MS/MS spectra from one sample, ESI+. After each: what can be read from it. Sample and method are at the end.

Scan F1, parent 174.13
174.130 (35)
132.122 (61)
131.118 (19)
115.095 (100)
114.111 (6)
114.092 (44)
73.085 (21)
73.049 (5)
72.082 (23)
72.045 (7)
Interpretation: No formula scored well. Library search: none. Retention 35 s.

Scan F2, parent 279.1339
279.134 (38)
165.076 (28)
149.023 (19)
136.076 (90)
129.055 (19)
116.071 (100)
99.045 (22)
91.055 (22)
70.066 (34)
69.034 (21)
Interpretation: Fragments with one fitting formula: 136.076 C8H10NO+, 129.055 C6H9O3+, 116.071 C5H10NO2+, 99.045 C5H7O2+, 91.055 C7H7+. No formula scored well. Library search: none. Retention 65 s.

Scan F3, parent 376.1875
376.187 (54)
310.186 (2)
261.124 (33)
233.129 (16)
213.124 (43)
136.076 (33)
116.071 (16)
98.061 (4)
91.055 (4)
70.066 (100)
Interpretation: Fragments with one fitting formula: 136.076 C8H10NO+, 116.071 C5H10NO2+. No formula scored well. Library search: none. Retention 94 s.

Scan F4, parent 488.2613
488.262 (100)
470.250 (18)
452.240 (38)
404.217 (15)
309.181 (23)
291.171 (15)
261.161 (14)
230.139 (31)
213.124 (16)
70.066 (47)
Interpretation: No formula scored well. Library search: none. Retention 97 s.

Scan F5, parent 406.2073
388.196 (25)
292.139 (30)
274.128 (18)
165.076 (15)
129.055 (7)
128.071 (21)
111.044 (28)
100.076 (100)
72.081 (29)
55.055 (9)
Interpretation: Fragments with one fitting formula: 129.055 C6H9O3+, 128.071 C6H10NO2+, 111.044 C6H7O2+, 100.076 C5H10NO+. No formula scored well. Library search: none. Retention 135 s.

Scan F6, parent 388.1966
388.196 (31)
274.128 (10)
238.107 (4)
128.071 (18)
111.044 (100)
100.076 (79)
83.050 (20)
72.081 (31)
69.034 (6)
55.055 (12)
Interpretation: Fragments with one fitting formula: 128.071 C6H10NO2+, 111.044 C6H7O2+, 100.076 C5H10NO+, 83.050 C5H7O+, 69.034 C4H5O+. No formula scored well. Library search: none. Retention 135 s.

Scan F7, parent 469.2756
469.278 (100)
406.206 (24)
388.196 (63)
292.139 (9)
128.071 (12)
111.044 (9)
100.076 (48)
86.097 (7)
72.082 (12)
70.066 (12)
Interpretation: Fragments with one fitting formula: 128.071 C6H10NO2+, 111.044 C6H7O2+, 100.076 C5H10NO+. No formula scored well. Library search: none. Retention 136 s.

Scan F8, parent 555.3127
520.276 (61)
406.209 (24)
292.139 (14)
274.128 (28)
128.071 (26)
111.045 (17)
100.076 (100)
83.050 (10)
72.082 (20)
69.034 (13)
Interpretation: Fragments with one fitting formula: 128.071 C6H10NO2+, 111.045 C6H7O2+, 100.076 C5H10NO+. No formula scored well. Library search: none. Retention 179 s.

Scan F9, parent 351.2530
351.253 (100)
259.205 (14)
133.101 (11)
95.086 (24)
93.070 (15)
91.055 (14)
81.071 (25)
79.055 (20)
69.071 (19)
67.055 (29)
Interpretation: Fragments with one fitting formula: 133.101 C10H13+, 95.086 C7H11+, 93.070 C7H9+, 91.055 C7H7+. No formula scored well. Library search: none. Retention 229 s.

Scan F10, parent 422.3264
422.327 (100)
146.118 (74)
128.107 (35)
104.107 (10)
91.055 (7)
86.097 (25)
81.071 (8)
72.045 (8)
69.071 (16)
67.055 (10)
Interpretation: Fragments with one fitting formula: 146.118 C7H16NO2+, 128.107 C7H14NO+, 104.107 C5H14NO+. No formula scored well. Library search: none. Retention 256 s.

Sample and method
Species: Cladosporium cladosporioides
Instrument: Q Exactive Plus
Preparation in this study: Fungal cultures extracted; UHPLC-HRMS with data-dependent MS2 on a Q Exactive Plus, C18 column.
Method: UHPLC-HRMS ddMS2 C18 Q Exactive Plus
Project: environmental fungi dataset 01
